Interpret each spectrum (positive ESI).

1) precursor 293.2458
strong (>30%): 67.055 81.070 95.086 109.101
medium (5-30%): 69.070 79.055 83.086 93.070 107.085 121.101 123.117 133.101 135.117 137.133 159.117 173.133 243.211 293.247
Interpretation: Tentatively the lipid FA 18:3 methyl ester (C19H32O2, [M+H]+). Eluted at 4.8 min.
Annotated peaks: m/z 67.055 C5H7+; m/z 69.070 C5H9+; m/z 79.055 C6H7+; m/z 81.070 C6H9+; m/z 83.086 C6H11+; m/z 93.070 C7H9+; m/z 95.086 C7H11+; m/z 107.085 C8H11+; m/z 109.101 C8H13+; m/z 121.101 C9H13+; m/z 123.117 C9H15+; m/z 133.101 C10H13+; m/z 135.117 C10H15+; m/z 137.133 C10H17+; m/z 159.117 C12H15+; m/z 243.211 C18H27+; m/z 293.247 C19H33O2+ (precursor)

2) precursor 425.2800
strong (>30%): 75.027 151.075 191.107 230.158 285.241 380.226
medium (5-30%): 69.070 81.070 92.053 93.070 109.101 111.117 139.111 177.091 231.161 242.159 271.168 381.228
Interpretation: Low-mass fragments fit 111.117 C8H15+, 109.101 C8H13+, 93.070 C7H9+, 81.070 C6H9+, 69.070 C5H9+. Eluted at 4.7 min.

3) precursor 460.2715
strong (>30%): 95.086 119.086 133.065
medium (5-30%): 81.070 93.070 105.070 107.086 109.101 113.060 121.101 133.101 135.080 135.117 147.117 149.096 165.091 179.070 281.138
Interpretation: Best ion formula, uncertain: C26H38NO6+. A better scan would help confirm this. Eluted at 5.0 min.
Annotated peaks: m/z 81.070 C6H9+; m/z 93.070 C7H9+; m/z 95.086 C7H11+; m/z 105.070 C8H9+; m/z 107.086 C8H11+; m/z 109.101 C8H13+; m/z 113.060 C6H9O2+; m/z 119.086 C9H11+; m/z 121.101 C9H13+; m/z 133.065 C9H9O+; m/z 133.101 C10H13+; m/z 135.080 C9H11O+; m/z 135.117 C10H15+; m/z 147.117 C11H15+; m/z 149.096 C10H13O+; m/z 165.091 C10H13O2+; m/z 179.070 C10H11O3+; m/z 281.138 C15H21O5+

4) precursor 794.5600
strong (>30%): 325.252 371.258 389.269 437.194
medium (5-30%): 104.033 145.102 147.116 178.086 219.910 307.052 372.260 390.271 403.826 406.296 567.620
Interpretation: Low-mass fragments fit 147.116 C11H15+, 145.102 C11H13+. Eluted at 4.8 min.

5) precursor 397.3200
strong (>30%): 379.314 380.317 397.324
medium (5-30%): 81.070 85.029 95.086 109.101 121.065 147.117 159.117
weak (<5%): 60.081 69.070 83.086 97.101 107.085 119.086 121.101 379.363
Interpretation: Low-mass fragments fit 159.117 C12H15+, 147.117 C11H15+, 109.101 C8H13+, 95.086 C7H11+, 85.029 C4H5O2+, 81.070 C6H9+. Possible markers: 85.029 (the acylcarnitine marker). Eluted at 5.0 min.

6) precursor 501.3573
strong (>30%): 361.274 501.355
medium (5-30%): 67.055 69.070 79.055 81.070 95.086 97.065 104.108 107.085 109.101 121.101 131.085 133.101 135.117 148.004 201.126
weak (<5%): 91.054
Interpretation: Best ion formula, uncertain: C31H49O5+. Eluted at 5.0 min.
Annotated peaks: m/z 67.055 C5H7+; m/z 69.070 C5H9+; m/z 79.055 C6H7+; m/z 81.070 C6H9+; m/z 91.054 C7H7+; m/z 95.086 C7H11+; m/z 97.065 C6H9O+; m/z 107.085 C8H11+; m/z 109.101 C8H13+; m/z 121.101 C9H13+; m/z 131.085 C10H11+; m/z 133.101 C10H13+; m/z 135.117 C10H15+; m/z 361.274 C23H37O3+; m/z 501.355 C31H49O5+ (precursor)

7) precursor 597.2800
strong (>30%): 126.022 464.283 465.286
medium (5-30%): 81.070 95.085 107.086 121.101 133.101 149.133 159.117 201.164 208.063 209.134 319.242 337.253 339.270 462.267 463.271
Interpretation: Low-mass fragments fit 159.117 C12H15+, 149.133 C11H17+, 133.101 C10H13+, 121.101 C9H13+, 107.086 C8H11+, 95.085 C7H11+, 81.070 C6H9+. Eluted at 4.9 min.

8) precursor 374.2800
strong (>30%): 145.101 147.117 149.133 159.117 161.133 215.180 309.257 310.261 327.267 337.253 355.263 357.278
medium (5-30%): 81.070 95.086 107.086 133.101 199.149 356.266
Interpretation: Low-mass fragments fit 161.133 C12H17+, 159.117 C12H15+, 149.133 C11H17+, 147.117 C11H15+, 145.101 C11H13+, 133.101 C10H13+, 107.086 C8H11+, 95.086 C7H11+, 81.070 C6H9+. Eluted at 4.8 min.

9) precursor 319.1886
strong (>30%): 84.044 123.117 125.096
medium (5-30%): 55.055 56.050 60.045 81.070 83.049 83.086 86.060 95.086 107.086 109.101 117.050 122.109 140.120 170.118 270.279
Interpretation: Best ion formula, uncertain: C19H27O4+. A better scan would help confirm this. Eluted at 4.9 min.
Annotated peaks: m/z 55.055 C4H7+; m/z 81.070 C6H9+; m/z 83.049 C5H7O+; m/z 83.086 C6H11+; m/z 95.086 C7H11+; m/z 107.086 C8H11+; m/z 109.101 C8H13+; m/z 123.117 C9H15+; m/z 125.096 C8H13O+

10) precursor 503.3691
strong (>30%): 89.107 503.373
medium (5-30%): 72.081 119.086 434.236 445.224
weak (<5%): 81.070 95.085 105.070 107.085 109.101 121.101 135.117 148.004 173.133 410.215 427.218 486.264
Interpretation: Low-mass fragments fit 173.133 C13H17+, 135.117 C10H15+, 121.101 C9H13+, 119.086 C9H11+, 109.101 C8H13+, 107.085 C8H11+, 105.070 C8H9+, 95.085 C7H11+, 89.107 C4H13N2+, 81.070 C6H9+, 72.081 C4H10N+. Eluted at 4.8 min.

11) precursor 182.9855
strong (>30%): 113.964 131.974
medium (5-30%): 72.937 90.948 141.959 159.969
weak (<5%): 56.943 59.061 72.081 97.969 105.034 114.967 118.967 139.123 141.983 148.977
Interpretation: Likely inorganic or metal-containing ion. Eluted at 5.0 min.

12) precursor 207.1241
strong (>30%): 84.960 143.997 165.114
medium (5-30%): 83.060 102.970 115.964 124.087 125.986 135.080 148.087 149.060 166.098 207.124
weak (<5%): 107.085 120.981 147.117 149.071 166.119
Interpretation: The ion is C10H15N4O+. A better scan would help confirm this. Some main peaks are unassigned, so the spectrum may be mixed. Eluted at 4.9 min.

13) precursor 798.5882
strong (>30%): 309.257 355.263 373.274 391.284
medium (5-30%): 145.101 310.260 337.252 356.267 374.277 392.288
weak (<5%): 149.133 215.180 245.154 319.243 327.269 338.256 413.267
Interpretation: [2M+NH4]+ of C24H38O4; probably 12-Ketolithocholic acid, CC(CCC(=O)O)C1CCC2C3CCC4CC(O)CCC4(C)C3CC(=O)C12C or a near isomer. Likely class: Steroids and steroid derivatives. Another ion of the same compound would help confirm this. Eluted at 4.8 min.
Annotated peaks: m/z 145.101 C11H13+; m/z 215.180 C16H23+; m/z 309.257 C23H33+; m/z 319.243 C24H31+; m/z 337.252 C24H33O+; m/z 355.263 C24H35O2+; m/z 373.274 C24H37O3+; m/z 391.284 C24H39O4+

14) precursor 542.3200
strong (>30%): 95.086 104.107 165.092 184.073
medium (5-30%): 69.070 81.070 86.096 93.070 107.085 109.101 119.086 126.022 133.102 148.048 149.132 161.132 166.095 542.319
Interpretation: Best ion formula, uncertain: C26H50NNaO7P+. A better scan would help confirm this. Eluted at 4.9 min.
Annotated peaks: m/z 69.070 C5H9+; m/z 81.070 C6H9+; m/z 86.096 C5H12N+; m/z 93.070 C7H9+; m/z 95.086 C7H11+; m/z 104.107 C5H14NO+; m/z 107.085 C8H11+; m/z 109.101 C8H13+; m/z 119.086 C9H11+; m/z 133.102 C10H13+; m/z 149.132 C11H17+; m/z 161.132 C12H17+; m/z 165.092 C10H13O2+; m/z 542.319 C26H50NNaO7P+ (precursor)

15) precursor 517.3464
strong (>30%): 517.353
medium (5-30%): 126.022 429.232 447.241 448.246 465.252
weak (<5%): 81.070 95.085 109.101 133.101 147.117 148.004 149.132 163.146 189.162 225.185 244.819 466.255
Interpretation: Low-mass fragments fit 149.132 C11H17+, 147.117 C11H15+, 133.101 C10H13+, 109.101 C8H13+, 95.085 C7H11+, 81.070 C6H9+. Eluted at 4.8 min.

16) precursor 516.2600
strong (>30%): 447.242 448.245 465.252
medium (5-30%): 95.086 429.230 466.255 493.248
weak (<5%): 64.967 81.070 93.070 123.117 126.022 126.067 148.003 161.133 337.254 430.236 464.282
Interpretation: Low-mass fragments fit 95.086 C7H11+. Tentative formulas, best first: C28H38NO8+ (score 0.52, explains 84%). Eluted at 4.8 min.

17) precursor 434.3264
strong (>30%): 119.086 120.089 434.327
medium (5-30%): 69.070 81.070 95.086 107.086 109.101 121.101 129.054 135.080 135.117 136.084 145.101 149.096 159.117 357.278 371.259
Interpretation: Best ion formula, uncertain: C26H44NO4+. Eluted at 4.8 min.
Annotated peaks: m/z 69.070 C5H9+; m/z 81.070 C6H9+; m/z 95.086 C7H11+; m/z 107.086 C8H11+; m/z 109.101 C8H13+; m/z 119.086 C9H11+; m/z 121.101 C9H13+; m/z 129.054 C6H9O3+; m/z 135.080 C9H11O+; m/z 135.117 C10H15+; m/z 145.101 C11H13+; m/z 149.096 C10H13O+; m/z 159.117 C12H15+; m/z 357.278 C24H37O2+; m/z 371.259 C24H35O3+; m/z 434.327 C26H44NO4+ (precursor)

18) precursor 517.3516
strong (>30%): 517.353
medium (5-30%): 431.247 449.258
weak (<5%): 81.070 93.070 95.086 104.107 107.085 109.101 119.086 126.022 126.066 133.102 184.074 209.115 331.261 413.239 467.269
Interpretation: Best ion formula, uncertain: C31H49O6+. A better scan would help confirm this. Eluted at 5.0 min.

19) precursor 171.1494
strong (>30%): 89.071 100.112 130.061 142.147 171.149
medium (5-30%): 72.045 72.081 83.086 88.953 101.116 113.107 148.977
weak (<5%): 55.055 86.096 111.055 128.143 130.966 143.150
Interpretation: C9H19N2O+; most likely C9H18N2O as [M+H]+. No structure assigned. Eluted at 4.9 min.
Annotated peaks: m/z 72.045 C3H6NO+; m/z 72.081 C4H10N+; m/z 83.086 C6H11+; m/z 89.071 C3H9N2O+; m/z 100.112 C6H14N+; m/z 113.107 C6H13N2+; m/z 171.149 C9H19N2O+ (precursor)
Possible structures for C9H18N2O [M+H]+ (probability): 2-amino-N-cyclohexylpropanamide, CC(N)C(=O)NC1CCCCC1, p=25%; 1-Cyclohexyl-3-ethylurea, CCNC(=O)NC1CCCCC1, p=12%; none of these, p=63%

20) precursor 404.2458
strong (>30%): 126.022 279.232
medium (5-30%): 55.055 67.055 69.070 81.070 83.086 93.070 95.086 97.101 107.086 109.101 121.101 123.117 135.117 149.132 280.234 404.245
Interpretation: Tentatively the lipid FA 18:2;O amide of taurine (C20H37NO5S, [M+H]+). Eluted at 4.9 min.
Annotated peaks: m/z 55.055 C4H7+; m/z 67.055 C5H7+; m/z 69.070 C5H9+; m/z 81.070 C6H9+; m/z 83.086 C6H11+; m/z 93.070 C7H9+; m/z 95.086 C7H11+; m/z 97.101 C7H13+; m/z 107.086 C8H11+; m/z 109.101 C8H13+; m/z 121.101 C9H13+; m/z 123.117 C9H15+; m/z 126.022 C2H8NO3S+; m/z 135.117 C10H15+; m/z 149.132 C11H17+; m/z 279.232 C18H31O2+; m/z 404.245 C20H38NO5S+ (precursor)

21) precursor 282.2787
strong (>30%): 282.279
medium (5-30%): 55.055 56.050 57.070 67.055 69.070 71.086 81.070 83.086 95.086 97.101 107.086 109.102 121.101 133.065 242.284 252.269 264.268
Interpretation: The ion is C18H36NO+. Eluted at 5.0 min.
Annotated peaks: m/z 55.055 C4H7+; m/z 56.050 C3H6N+; m/z 57.070 C4H9+; m/z 67.055 C5H7+; m/z 69.070 C5H9+; m/z 71.086 C5H11+; m/z 81.070 C6H9+; m/z 83.086 C6H11+; m/z 95.086 C7H11+; m/z 97.101 C7H13+; m/z 107.086 C8H11+; m/z 109.102 C8H13+; m/z 121.101 C9H13+; m/z 252.269 C17H34N+; m/z 264.268 C18H34N+; m/z 282.279 C18H36NO+ (precursor)

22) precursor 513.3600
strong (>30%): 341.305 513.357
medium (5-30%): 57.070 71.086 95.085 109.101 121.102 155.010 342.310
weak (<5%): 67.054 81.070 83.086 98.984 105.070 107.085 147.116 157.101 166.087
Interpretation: Low-mass fragments fit 157.101 C12H13+, 121.102 C9H13+, 109.101 C8H13+, 107.085 C8H11+, 105.070 C8H9+, 95.085 C7H11+, 83.086 C6H11+, 81.070 C6H9+, 71.086 C5H11+, 67.054 C5H7+, 57.070 C4H9+. Eluted at 5.0 min.

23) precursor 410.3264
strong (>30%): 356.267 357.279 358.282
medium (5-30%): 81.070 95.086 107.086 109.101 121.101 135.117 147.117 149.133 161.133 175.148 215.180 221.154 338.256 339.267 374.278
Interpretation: [M+NH4]+ of C24H40O4; probably Deoxycholic acid, CC(CCC(=O)O)C1CCC2C3CCC4CC(O)CCC4(C)C3CC(O)C12C or a near isomer. Likely class: Steroids and steroid derivatives. Eluted at 5.0 min.
Annotated peaks: m/z 81.070 C6H9+; m/z 95.086 C7H11+; m/z 107.086 C8H11+; m/z 109.101 C8H13+; m/z 121.101 C9H13+; m/z 135.117 C10H15+; m/z 147.117 C11H15+; m/z 149.133 C11H17+; m/z 161.133 C12H17+; m/z 175.148 C13H19+; m/z 215.180 C16H23+; m/z 221.154 C14H21O2+; m/z 339.267 C24H35O+; m/z 357.279 C24H37O2+
Possible structures for C24H40O4 [M+NH4]+ (probability): Deoxycholic acid, CC(CCC(=O)O)C1CCC2C3CCC4CC(O)CCC4(C)C3CC(O)C12C, p=40%; Hyodeoxycholic acid, CC(CCC(=O)O)C1CCC2C3CC(O)C4CC(O)CCC4(C)C3CCC12C, p=8%; ChenoDeoxyCholic acid, CC(CCC(=O)O)C1CCC2C3C(O)CC4CC(O)CCC4(C)C3CCC12C, p=8%; CC(CCC(=O)O)C1CCC2C3CCC4CC(O)CCC4(C)C3C(O)CC12C, p=4%; 11beta,12beta-Dihydroxy-5beta-cholan-24-oic Acid, CC(CCC(=O)O)C1CCC2C3CCC4CCCCC4(C)C3C(O)C(O)C12C, p=4%; none of these, p=36%

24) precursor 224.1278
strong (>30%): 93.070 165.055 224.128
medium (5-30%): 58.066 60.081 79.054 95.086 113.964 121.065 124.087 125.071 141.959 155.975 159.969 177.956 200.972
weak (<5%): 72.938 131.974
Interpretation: The ion is C12H18NO3+. A better scan would help confirm this. Eluted at 4.8 min.

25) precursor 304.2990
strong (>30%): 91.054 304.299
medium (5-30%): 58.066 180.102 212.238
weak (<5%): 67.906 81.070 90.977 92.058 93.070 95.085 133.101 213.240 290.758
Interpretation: [M]+ of C21H38N; probably Benzododecinium, CCCCCCCCCCCC[N+](C)(C)Cc1ccccc1 or a near isomer. Eluted at 4.8 min.
Annotated peaks: m/z 58.066 C3H8N+; m/z 81.070 C6H9+; m/z 91.054 C7H7+; m/z 93.070 C7H9+; m/z 95.085 C7H11+; m/z 212.238 C14H30N+; m/z 304.299 C21H38N+ (precursor)
Possible structures for C21H38N [M]+ (probability): Benzododecinium, CCCCCCCCCCCC[N+](C)(C)Cc1ccccc1, p=79%; none of these, p=21%

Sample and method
Species: Mus musculus
MS platform: Q Exactive
Preparation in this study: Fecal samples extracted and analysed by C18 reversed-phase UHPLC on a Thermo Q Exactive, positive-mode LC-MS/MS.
This injection: treatment: control (no sleep disruption); method: C18 RP UHPLC, Q Exactive, positive mode; time: day 4 of sleep disruption; material: feces; latitude and longitude as deposited: 42.06 N, 87.67 W; medium: high-fat diet; strain: C57BL/6N
Dataset: ONR MouseStudy
Accession: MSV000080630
